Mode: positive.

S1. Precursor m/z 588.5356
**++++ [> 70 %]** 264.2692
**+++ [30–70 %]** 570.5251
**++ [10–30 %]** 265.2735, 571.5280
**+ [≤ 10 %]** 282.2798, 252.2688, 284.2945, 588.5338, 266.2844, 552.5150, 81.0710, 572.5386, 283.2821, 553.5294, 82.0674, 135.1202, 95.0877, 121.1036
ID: A weak lead: Cer 38:4;O2, C38H69NO3, [M+H]+. It comes off at 8.8 min.
Peak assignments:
  588.5338: precursor
  570.5251: C38H68NO2+ (loss of H2O)
  552.5150: C38H66NO+ (loss of 2 H2O)
  282.2798: C18H36NO+
  266.2844: C18H36N+
  264.2692: C18H34N+
  252.2688: C17H34N+
  81.0710: C6H9+

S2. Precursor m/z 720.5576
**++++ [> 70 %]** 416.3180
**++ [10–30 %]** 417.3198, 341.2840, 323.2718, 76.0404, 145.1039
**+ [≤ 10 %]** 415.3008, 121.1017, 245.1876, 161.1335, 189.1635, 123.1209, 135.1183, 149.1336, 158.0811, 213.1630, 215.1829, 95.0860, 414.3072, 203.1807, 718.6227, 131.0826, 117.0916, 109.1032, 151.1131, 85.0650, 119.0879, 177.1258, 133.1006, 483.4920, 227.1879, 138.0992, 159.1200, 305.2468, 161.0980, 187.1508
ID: Tentatively CCC=CCC=CCC=CCC=CCCCCCCC(=O)OC1CCC2(C)C(CCC3C2CCC2(C)C(C(C)CCC(=O)NCC(=O)O)CCC32)C1 or a related isomer (C46H73NO5, [M+H]+). Likely class: Steroids and steroid derivatives. It comes off at 8.8 min.
Peak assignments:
  416.3180: C26H42NO3+
  415.3008: C30H39O+
  341.2840: C24H37O+
  203.1807: C15H23+
  161.1335: C12H17+
  158.0811: C7H12NO3+
  149.1336: C11H17+
  135.1183: C10H15+
  121.1017: C9H13+
  95.0860: C7H11+
  76.0404: C2H6NO2+
Structure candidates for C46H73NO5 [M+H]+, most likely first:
  CCC=CCC=CCC=CCC=CCCCCCCC(=O)OC1CCC2(C)C(CCC3C2CCC2(C)C(C(C)CCC(=O)NCC(=O)O)CCC32)C1 (0.51)
  not listed (0.49)

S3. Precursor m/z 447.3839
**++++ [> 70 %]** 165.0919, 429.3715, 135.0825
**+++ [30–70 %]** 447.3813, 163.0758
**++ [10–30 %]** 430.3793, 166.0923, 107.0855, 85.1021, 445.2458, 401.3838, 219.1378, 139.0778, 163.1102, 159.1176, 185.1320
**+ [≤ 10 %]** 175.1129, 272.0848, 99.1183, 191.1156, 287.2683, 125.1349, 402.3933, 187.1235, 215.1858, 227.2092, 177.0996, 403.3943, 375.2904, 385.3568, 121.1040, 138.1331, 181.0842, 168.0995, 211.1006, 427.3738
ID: Composition C29H51O3+; not identified further. This scan alone may not settle the call. It comes off at 8.9 min.

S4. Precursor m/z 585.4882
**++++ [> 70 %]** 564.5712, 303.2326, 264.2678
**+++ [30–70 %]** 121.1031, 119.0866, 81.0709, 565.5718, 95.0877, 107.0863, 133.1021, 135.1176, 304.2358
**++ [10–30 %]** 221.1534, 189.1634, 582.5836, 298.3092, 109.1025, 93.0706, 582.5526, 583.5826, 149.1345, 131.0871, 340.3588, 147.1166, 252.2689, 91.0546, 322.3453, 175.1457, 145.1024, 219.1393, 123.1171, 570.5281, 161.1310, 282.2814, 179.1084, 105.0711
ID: Best ion formula, uncertain: C38H65O4+. Some main peaks are unassigned, so the spectrum may be mixed. It comes off at 8.9 min.

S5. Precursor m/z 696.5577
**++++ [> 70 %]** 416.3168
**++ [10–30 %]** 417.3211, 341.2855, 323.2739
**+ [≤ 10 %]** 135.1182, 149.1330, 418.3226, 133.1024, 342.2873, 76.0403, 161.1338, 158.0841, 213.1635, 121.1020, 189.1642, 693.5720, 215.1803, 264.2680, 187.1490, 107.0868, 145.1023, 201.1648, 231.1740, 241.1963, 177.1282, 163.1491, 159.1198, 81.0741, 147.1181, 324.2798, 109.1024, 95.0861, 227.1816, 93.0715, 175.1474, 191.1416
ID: [M+H]+ of C44H73NO5; probably CCCCCC=CCC=CCCCCCCCC(=O)OC1CCC2(C)C(CCC3C2CCC2(C)C(C(C)CCC(=O)NCC(=O)O)CCC32)C1 or a near isomer. Likely class: Steroids and steroid derivatives. It comes off at 9.0 min.
Peak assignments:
  416.3168: C26H42NO3+
  341.2855: C24H37O+
  323.2739: C24H35+
  189.1642: C14H21+
  161.1338: C12H17+
  149.1330: C11H17+
  135.1182: C10H15+
  133.1024: C10H13+
  121.1020: C9H13+
  76.0403: C2H6NO2+
Structure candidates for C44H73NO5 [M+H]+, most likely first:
  CCCCCC=CCC=CCCCCCCCC(=O)OC1CCC2(C)C(CCC3C2CCC2(C)C(C(C)CCC(=O)NCC(=O)O)CCC32)C1 (0.73)
  not listed (0.27)

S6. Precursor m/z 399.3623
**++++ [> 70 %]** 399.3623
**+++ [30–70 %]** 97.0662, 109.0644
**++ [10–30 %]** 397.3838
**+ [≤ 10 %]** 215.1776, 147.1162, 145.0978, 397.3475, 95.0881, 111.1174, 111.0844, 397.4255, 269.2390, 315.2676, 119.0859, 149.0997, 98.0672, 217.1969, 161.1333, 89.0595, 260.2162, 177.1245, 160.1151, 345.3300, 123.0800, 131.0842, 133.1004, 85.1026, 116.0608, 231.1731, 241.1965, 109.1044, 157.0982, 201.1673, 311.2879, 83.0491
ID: C28H47O+; most likely C28H46O as [M+H]+. No structure assigned. Likely class: Steroids and steroid derivatives. It comes off at 9.1 min.
Peak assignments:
  399.3623: precursor
  241.1965: C18H25+
  217.1969: C16H25+
  161.1333: C12H17+
  119.0859: C9H11+
  111.1174: C8H15+
  109.0644: C7H9O+
  97.0662: C6H9O+
  85.1026: C6H13+
  83.0491: C5H7O+
Structure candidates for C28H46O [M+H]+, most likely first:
  CCC(C)CCCC(C)C1CCC2C3CCC4=CC(=O)CCC4(C)C3CCC12C (0.21)
  campest-4-en-3-one, CC(C)C(C)CCC(C)C1CCC2C3CCC4=CC(=O)CCC4(C)C3CCC12C (0.12)
  not listed (0.67)

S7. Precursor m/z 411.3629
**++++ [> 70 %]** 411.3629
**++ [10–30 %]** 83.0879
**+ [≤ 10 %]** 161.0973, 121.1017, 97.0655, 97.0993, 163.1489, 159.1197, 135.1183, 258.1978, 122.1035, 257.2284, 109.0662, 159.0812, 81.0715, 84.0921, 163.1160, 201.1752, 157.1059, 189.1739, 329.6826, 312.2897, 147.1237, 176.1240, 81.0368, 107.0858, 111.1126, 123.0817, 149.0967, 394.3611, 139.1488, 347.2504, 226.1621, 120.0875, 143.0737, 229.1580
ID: Best ion formula, uncertain: C29H47O+. It comes off at 9.1 min.

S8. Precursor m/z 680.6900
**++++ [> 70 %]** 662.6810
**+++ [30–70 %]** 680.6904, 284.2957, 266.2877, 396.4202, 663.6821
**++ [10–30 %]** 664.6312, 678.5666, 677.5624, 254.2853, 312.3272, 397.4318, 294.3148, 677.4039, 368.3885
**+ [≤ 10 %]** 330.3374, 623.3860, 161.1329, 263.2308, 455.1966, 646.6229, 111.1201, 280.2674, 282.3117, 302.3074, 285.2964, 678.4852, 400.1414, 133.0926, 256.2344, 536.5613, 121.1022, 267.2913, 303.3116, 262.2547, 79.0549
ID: Mass differences fit H2O to 662.6810. By mass alone: 161.1329 C12H17+, 121.1022 C9H13+, 79.0549 C6H7+. No formula scored well. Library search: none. It comes off at 9.1 min.

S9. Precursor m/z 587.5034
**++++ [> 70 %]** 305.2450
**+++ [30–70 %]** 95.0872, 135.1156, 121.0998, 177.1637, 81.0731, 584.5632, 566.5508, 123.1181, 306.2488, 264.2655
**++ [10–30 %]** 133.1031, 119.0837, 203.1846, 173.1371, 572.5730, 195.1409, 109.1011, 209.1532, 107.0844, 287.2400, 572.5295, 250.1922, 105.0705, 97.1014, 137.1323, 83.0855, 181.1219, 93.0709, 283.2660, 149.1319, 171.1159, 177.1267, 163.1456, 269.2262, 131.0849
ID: Best ion formula, uncertain: C38H67O4+. It comes off at 9.3 min.

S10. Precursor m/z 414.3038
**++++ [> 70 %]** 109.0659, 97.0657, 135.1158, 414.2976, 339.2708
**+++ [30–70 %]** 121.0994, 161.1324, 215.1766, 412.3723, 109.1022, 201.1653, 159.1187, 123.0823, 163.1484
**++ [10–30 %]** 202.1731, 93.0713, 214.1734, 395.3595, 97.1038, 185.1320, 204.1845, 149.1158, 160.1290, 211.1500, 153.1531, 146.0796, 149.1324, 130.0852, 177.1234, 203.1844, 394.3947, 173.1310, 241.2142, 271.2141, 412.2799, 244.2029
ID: Best ion formula, uncertain: C26H40NO3+. The call may need more than this one scan. It comes off at 9.3 min.

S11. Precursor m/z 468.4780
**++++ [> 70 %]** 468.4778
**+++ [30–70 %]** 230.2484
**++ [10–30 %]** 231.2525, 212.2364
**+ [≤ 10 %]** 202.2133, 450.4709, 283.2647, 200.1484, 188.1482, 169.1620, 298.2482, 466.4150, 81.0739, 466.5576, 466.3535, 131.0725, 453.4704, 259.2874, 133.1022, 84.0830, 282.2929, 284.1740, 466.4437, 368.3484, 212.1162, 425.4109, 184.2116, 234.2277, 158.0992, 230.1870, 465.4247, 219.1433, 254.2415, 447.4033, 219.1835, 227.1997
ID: Best ion formula, uncertain: C30H62NO2+. It comes off at 9.3 min.
Peak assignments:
  468.4778: precursor
  450.4709: C30H60NO+ (loss of H2O)
  283.2647: C18H35O2+
  230.2484: C14H32NO+
  133.1022: C10H13+

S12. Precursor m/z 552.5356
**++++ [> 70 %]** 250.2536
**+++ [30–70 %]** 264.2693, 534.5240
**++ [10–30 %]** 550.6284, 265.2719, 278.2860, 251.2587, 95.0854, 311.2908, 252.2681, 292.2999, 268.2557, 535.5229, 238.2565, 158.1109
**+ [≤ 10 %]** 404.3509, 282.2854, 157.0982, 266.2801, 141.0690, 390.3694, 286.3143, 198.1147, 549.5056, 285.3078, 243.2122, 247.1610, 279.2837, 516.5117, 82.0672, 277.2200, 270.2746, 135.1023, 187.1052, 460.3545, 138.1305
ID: C35H70NO3+; most likely C35H69NO3 as [M+H]+. No structure assigned. Likely class: Sphingolipids. It comes off at 9.4 min.
Peak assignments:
  292.2999: C20H38N+
  278.2860: C19H36N+
  264.2693: C18H34N+
  250.2536: C17H32N+
  243.2122: C18H27+
  135.1023: C6H15O3+
  95.0854: C7H11+

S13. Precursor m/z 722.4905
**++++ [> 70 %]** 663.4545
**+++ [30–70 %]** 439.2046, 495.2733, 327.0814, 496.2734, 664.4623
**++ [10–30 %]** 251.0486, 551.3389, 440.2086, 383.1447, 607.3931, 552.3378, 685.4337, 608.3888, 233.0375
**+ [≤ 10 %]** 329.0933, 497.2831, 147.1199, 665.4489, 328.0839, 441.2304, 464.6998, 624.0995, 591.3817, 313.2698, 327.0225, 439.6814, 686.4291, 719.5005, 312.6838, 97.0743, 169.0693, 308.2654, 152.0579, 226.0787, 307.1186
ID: Best ion formula, uncertain: C44H69NO5P+. It comes off at 9.4 min.
Peak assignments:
  664.4623: C42H65O4P+•
  663.4545: C42H64O4P+ (loss of C2H5NO)
  608.3888: C37H55NO4P+
  607.3931: C38H56O4P+
  552.3378: C34H49O4P+•
  497.2831: C30H42O4P+
  439.2046: C26H32O4P+
  251.0486: C12H12O4P+
  233.0375: C12H10O3P+

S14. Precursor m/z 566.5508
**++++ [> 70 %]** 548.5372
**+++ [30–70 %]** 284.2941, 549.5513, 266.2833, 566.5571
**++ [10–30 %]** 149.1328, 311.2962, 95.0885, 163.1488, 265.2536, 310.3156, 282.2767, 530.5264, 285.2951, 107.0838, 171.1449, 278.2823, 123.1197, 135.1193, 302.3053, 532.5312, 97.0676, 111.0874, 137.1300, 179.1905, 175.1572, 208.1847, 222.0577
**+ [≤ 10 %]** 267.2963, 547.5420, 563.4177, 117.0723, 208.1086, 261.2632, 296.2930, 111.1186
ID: Composition C36H72NO3+; not identified further. It comes off at 9.5 min.

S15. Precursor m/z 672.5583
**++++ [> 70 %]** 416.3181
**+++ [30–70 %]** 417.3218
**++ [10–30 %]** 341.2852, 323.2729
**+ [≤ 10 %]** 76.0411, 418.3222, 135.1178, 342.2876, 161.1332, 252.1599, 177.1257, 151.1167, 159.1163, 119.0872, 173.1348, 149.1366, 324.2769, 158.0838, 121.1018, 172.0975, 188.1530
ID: C42H74NO5+; most likely C42H73NO5 as [M+H]+. No structure assigned. This scan alone may not settle the call. It comes off at 9.6 min.
Peak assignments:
  416.3181: C26H42NO3+
  341.2852: C24H37O+
  161.1332: C12H17+
  135.1178: C10H15+
Structure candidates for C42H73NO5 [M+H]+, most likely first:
  CCCCCCCCCCCCCCCC(=O)OC1CCC2(C)C(CCC3C2CCC2(C)C(C(C)CCC(=O)NCC(=O)O)CCC32)C1 (0.34)
  not listed (0.66)

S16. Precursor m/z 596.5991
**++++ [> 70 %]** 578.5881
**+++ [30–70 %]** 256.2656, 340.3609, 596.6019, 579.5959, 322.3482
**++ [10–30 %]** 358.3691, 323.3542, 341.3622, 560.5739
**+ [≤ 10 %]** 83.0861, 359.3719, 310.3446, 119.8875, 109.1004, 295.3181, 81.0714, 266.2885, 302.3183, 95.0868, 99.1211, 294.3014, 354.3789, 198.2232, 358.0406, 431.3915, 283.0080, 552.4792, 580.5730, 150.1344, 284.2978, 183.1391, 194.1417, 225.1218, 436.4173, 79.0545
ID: A weak lead: Cer 38:0;O2, C38H77NO3, [M+H]+. It comes off at 9.7 min.
Peak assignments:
  596.6019: precursor
  580.5730: C37H74NO3+ (loss of CH4)
  578.5881: C38H76NO2+ (loss of H2O)
  358.3691: C22H48NO2+
  340.3609: C22H46NO+
  322.3482: C22H44N+
  284.2978: C18H38NO+
  256.2656: C16H34NO+
  198.2232: C13H28N+
  183.1391: C11H19O2+
  95.0868: C7H11+
  83.0861: C6H11+

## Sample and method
Organism or sample type: Homo sapiens
Mass spectrometer: maXis
Preparation in this study: Fecal extracts analysed by untargeted LC-MS/MS on a Bruker maXis qTOF mass spectrometer.
Method: maXis qTOF LC-MS/MS
Material: feces
Plant types per week: fewer than 5
Title: Feature-Based Molecular Networking Workshop - American Gut subset with metadata for plant consumption
